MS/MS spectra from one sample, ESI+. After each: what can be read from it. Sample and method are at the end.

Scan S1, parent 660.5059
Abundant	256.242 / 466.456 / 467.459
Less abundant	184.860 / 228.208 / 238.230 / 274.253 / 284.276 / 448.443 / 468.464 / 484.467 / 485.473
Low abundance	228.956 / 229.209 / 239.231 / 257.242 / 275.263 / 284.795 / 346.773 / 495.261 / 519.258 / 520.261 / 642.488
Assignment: Tentatively CCCCCCCCCCCCCC(=O)NC(COC1OC(C(=O)O)C(O)C(O)C1O)C(O)CCCCCCCCCCCCC or a related isomer (C36H69NO9, [M+H]+). Likely class: Sphingolipids. Observed at 6.5 min.
Peaks: 274.253 C19H32N+
Possible structures for C36H69NO9 [M+H]+ (probability): 34% CCCCCCCCCCCCCC(=O)NC(COC1OC(C(=O)O)C(O)C(O)C1O)C(O)CCCCCCCCCCCCC; 3% CCCCCCCCCCCCCCCC(O)C(COC1OC(C(=O)O)C(O)C(O)C1O)NC(=O)CCCCCCCCCCC (in silico); 63% not listed

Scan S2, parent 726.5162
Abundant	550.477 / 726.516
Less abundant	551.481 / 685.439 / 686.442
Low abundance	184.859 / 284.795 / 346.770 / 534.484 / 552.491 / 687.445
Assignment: C38H73NNaO10+; most likely C38H73NO10 as [M+Na]+. No structure assigned. Likely class: Sphingolipids. Observed at 6.6 min.
Peaks: 550.477 C32H65NNaO4+; 726.516 C38H73NNaO10+ (precursor)
Possible structures for C38H73NO10 [M+Na]+ (probability): 30% Alpha-Galactouronosylceramide II, CCCCCCCCCCCCCCCC(O)C(COC1OC(C(=O)O)C(O)C(O)C1O)NC(=O)C(O)CCCCCCCCCCCC; 6% CCCCCCCCCCCCCCC(O)C(O)C(COC1OC(C(=O)O)C(O)C(O)C1O)NC(=O)CCCCCCCCCCCCC (in silico); 64% not listed

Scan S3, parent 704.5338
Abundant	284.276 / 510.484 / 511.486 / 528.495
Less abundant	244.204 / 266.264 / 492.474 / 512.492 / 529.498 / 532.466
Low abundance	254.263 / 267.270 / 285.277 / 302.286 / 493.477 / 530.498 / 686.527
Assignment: Tentatively Alpha-Galactouronosylceramide II, CCCCCCCCCCCCCCCC(O)C(COC1OC(C(=O)O)C(O)C(O)C1O)NC(=O)C(O)CCCCCCCCCCCC or a related isomer (C38H73NO10, [M+H]+). Observed at 6.6 min.
Peaks: 244.204 C17H26N+; 492.474 C32H62NO2+; 510.484 C32H64NO3+; 528.495 C32H66NO4+
Possible structures for C38H73NO10 [M+H]+ (probability): 34% Alpha-Galactouronosylceramide II, CCCCCCCCCCCCCCCC(O)C(COC1OC(C(=O)O)C(O)C(O)C1O)NC(=O)C(O)CCCCCCCCCCCC; 5% CCCCCCCCCCCCCCC(O)C(O)C(COC1OC(C(=O)O)C(O)C(O)C1O)NC(=O)CCCCCCCCCCCCC (in silico); 61% not listed

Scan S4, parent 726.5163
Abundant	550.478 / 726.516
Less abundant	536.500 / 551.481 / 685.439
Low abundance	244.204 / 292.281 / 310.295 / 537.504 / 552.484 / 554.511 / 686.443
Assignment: C38H73NNaO10+; most likely C38H73NO10 as [M+Na]+. No structure assigned. Observed at 6.6 min.
Peaks: 550.478 C32H65NNaO4+; 554.511 C34H68NO4+; 726.516 C38H73NNaO10+ (precursor)
Possible structures for C38H73NO10 [M+Na]+ (probability): 30% Alpha-Galactouronosylceramide II, CCCCCCCCCCCCCCCC(O)C(COC1OC(C(=O)O)C(O)C(O)C1O)NC(=O)C(O)CCCCCCCCCCCC; 6% CCCCCCCCCCCCCCC(O)C(O)C(COC1OC(C(=O)O)C(O)C(O)C1O)NC(=O)CCCCCCCCCCCCC (in silico); 64% not listed

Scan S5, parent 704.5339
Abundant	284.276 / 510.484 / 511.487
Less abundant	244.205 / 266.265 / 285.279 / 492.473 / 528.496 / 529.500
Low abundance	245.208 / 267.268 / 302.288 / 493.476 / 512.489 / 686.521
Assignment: Tentatively Alpha-Galactouronosylceramide II, CCCCCCCCCCCCCCCC(O)C(COC1OC(C(=O)O)C(O)C(O)C1O)NC(=O)C(O)CCCCCCCCCCCC or a related isomer (C38H73NO10, [M+H]+). Likely class: Sphingolipids. Observed at 6.6 min.
Peaks: 244.205 C17H26N+; 510.484 C32H64NO3+; 528.496 C32H66NO4+
Possible structures for C38H73NO10 [M+H]+ (probability): 34% Alpha-Galactouronosylceramide II, CCCCCCCCCCCCCCCC(O)C(COC1OC(C(=O)O)C(O)C(O)C1O)NC(=O)C(O)CCCCCCCCCCCC; 5% CCCCCCCCCCCCCCC(O)C(O)C(COC1OC(C(=O)O)C(O)C(O)C1O)NC(=O)CCCCCCCCCCCCC (in silico); 61% not listed

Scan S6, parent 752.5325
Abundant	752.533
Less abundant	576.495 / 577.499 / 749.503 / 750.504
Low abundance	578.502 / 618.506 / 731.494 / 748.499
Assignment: Tentatively CCCCCC=CCCCCCCCCCC(O)C(COC1OC(C(=O)O)C(O)C(O)C1O)NC(=O)C(O)CCCCCCCCCCCCC or a related isomer (C40H75NO10, [M+Na]+). This ion alone may not settle the call. Observed at 6.6 min.
Peaks: 576.495 C34H67NNaO4+; 752.533 C40H75NNaO10+ (precursor)

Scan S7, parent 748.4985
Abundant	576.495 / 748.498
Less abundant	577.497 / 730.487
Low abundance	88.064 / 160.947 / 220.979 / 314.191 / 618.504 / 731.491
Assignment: Tentative formulas, best first: C37H70N3O12+ 0.25. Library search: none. Observed at 6.6 min.

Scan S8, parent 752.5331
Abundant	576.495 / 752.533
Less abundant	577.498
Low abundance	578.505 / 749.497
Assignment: Tentatively CCCCCC=CCCCCCCCCCC(O)C(COC1OC(C(=O)O)C(O)C(O)C1O)NC(=O)C(O)CCCCCCCCCCCCC or a related isomer (C40H75NO10, [M+Na]+). This ion alone may not settle the call. Observed at 6.7 min.
Peaks: 576.495 C34H67NNaO4+; 752.533 C40H75NNaO10+ (precursor)

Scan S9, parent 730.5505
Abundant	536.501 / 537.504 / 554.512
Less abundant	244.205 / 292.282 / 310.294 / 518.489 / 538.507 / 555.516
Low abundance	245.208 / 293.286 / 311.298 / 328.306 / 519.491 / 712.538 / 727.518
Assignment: C40H76NO10+; most likely C40H75NO10 as [M+H]+. No structure assigned. Observed at 6.7 min.
Peaks: 244.205 C17H26N+; 518.489 C34H64NO2+; 536.501 C34H66NO3+; 554.512 C34H68NO4+
Possible structures for C40H75NO10 [M+H]+ (probability): 30% CCCCCCC=CCCCCCCCCCC(O)C(COC1OC(C(=O)O)C(O)C(O)C1O)NC(=O)C(O)CCCCCCCCCCCC; 70% not listed

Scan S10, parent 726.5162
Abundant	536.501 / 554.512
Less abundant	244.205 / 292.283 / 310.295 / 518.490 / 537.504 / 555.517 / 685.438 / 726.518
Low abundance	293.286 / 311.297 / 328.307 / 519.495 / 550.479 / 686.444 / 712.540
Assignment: C38H73NNaO10+; most likely C38H73NO10 as [M+Na]+. No structure assigned. This scan alone may not settle the call. Observed at 6.7 min.
Peaks: 554.512 C34H68NO4+; 726.518 C38H73NNaO10+ (precursor)
Possible structures for C38H73NO10 [M+Na]+ (probability): 24% Alpha-Galactouronosylceramide II, CCCCCCCCCCCCCCCC(O)C(COC1OC(C(=O)O)C(O)C(O)C1O)NC(=O)C(O)CCCCCCCCCCCC; 5% CCCCCCCCCCCCCCC(O)C(O)C(COC1OC(C(=O)O)C(O)C(O)C1O)NC(=O)CCCCCCCCCCCCC (in silico); 71% not listed

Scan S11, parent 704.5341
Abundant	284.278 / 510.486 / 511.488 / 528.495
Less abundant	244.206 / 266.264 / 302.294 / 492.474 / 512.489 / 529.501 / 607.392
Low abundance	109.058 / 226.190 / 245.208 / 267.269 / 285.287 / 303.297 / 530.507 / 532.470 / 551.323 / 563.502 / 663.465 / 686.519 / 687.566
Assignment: Tentatively Alpha-Galactouronosylceramide II, CCCCCCCCCCCCCCCC(O)C(COC1OC(C(=O)O)C(O)C(O)C1O)NC(=O)C(O)CCCCCCCCCCCC or a related isomer (C38H73NO10, [M+H]+). Observed at 6.7 min.
Peaks: 244.206 C17H26N+; 492.474 C32H62NO2+; 510.486 C32H64NO3+; 528.495 C32H66NO4+; 529.501 C36H65O2+
Possible structures for C38H73NO10 [M+H]+ (probability): 34% Alpha-Galactouronosylceramide II, CCCCCCCCCCCCCCCC(O)C(COC1OC(C(=O)O)C(O)C(O)C1O)NC(=O)C(O)CCCCCCCCCCCC; 5% CCCCCCCCCCCCCCC(O)C(O)C(COC1OC(C(=O)O)C(O)C(O)C1O)NC(=O)CCCCCCCCCCCCC (in silico); 61% not listed

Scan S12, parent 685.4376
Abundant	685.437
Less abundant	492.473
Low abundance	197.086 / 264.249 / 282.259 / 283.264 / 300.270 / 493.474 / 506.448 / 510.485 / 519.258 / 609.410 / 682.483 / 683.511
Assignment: Composition C42H63NaO4P+; not identified further. This ion alone may not settle the call. Observed at 6.7 min.

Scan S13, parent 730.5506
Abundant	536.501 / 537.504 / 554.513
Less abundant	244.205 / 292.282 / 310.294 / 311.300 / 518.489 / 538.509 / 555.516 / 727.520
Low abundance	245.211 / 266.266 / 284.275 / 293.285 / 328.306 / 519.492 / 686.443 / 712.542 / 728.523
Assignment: C40H76NO10+; most likely C40H75NO10 as [M+H]+. No structure assigned. Observed at 6.7 min.
Peaks: 244.205 C17H26N+; 518.489 C34H64NO2+; 536.501 C34H66NO3+; 554.513 C34H68NO4+
Possible structures for C40H75NO10 [M+H]+ (probability): 30% CCCCCCC=CCCCCCCCCCC(O)C(COC1OC(C(=O)O)C(O)C(O)C1O)NC(=O)C(O)CCCCCCCCCCCC; 70% not listed

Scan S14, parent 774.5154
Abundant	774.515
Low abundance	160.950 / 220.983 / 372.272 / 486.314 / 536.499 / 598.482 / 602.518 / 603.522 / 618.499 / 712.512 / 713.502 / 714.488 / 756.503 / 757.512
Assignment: Mass differences fit H2O to 756.503, C2H4O2 to 714.488, C6H8O6 to 598.482. No confident formula. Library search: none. Observed at 6.7 min.

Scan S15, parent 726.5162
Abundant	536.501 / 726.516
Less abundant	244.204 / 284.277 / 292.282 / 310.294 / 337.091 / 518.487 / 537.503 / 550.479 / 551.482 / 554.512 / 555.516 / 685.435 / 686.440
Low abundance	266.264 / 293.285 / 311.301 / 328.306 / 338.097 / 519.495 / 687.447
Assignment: C38H73NNaO10+; most likely C38H73NO10 as [M+Na]+. No structure assigned. This scan alone may not settle the call. Observed at 6.7 min.
Peaks: 518.487 C32H65NNaO2+; 550.479 C32H65NNaO4+; 554.512 C34H68NO4+; 726.516 C38H73NNaO10+ (precursor)
Possible structures for C38H73NO10 [M+Na]+ (probability): 24% Alpha-Galactouronosylceramide II, CCCCCCCCCCCCCCCC(O)C(COC1OC(C(=O)O)C(O)C(O)C1O)NC(=O)C(O)CCCCCCCCCCCC; 5% CCCCCCCCCCCCCCC(O)C(O)C(COC1OC(C(=O)O)C(O)C(O)C1O)NC(=O)CCCCCCCCCCCCC (in silico); 71% not listed

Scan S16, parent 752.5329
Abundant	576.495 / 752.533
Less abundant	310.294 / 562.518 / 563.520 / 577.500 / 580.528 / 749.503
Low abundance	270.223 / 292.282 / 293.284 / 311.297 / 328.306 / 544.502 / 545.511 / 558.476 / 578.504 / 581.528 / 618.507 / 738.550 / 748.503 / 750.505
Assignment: C40H75NNaO10+; most likely C40H75NO10 as [M+Na]+. No structure assigned. This ion alone may not settle the call. Observed at 6.7 min.
Peaks: 544.502 C34H67NNaO2+; 576.495 C34H67NNaO4+; 752.533 C40H75NNaO10+ (precursor)

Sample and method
Organism: Xenorhabdus hominickii
Instrument: impact HD
Preparation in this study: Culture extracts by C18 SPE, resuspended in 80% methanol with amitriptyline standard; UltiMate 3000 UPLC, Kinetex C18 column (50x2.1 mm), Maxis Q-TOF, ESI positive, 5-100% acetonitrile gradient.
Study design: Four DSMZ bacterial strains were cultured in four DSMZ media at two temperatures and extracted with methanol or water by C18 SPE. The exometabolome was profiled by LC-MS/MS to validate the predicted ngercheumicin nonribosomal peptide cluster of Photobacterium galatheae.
Sample: strain: DSM 17903; setting: growth temperature 28 C; medium: DSMZ medium 1; extract: water
Study: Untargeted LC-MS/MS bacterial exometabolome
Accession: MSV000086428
